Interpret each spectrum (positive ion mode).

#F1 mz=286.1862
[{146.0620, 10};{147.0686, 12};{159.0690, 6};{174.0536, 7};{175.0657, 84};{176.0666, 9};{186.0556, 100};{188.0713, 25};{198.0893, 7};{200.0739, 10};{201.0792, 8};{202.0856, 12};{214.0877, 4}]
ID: Reads as calcium adduct ion (CaC15H29NNa+). Estimated probability 0.79. Eluted at 5.5 min.

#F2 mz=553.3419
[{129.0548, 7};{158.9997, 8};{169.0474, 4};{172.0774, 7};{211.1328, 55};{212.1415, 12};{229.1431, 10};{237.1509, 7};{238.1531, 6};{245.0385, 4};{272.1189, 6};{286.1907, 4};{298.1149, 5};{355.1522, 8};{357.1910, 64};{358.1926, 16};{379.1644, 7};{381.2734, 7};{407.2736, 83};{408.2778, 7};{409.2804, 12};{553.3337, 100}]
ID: Best ion formula, uncertain: C28H50NaO9+. This scan alone may not settle the call. Estimated probability 0.66. Eluted at 5.5 min.
Fragment ions: 553.3337 = precursor; 407.2736 = C22H40NaO5+; 237.1509 = C14H21O3+; 169.0474 = C6H10NaO4+; 129.0548 = C6H9O3+
Candidates for C28H50O9 [M+Na]+, with the chance of each: 0.13 CCCCCCC=CCC(CC(=O)OC(CCCCCCC)CC(=O)O)OC1OC(C)C(O)C(O)C1O; 0.04 CCCCCCCC=CC(CC(=O)O)OC(=O)CC(CCCCCCC)OC1OC(C)C(O)C(O)C1O (in silico); 0.83 none of these

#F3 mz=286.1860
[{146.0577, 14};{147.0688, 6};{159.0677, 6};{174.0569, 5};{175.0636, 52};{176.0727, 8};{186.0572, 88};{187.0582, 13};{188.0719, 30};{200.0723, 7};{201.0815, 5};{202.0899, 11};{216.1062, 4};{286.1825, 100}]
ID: Reads as calcium adduct ion (CaC15H29NNa+). Estimated probability 0.79. Eluted at 5.5 min.

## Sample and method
Organism or sample type: Pseudomonas aeruginosa
MS platform: microTOF LC
Genotype: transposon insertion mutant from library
Extract: ethyl acetate/methanol
Strain: PA14
Title: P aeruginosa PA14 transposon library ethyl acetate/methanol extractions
Tags: proteomics
Accession: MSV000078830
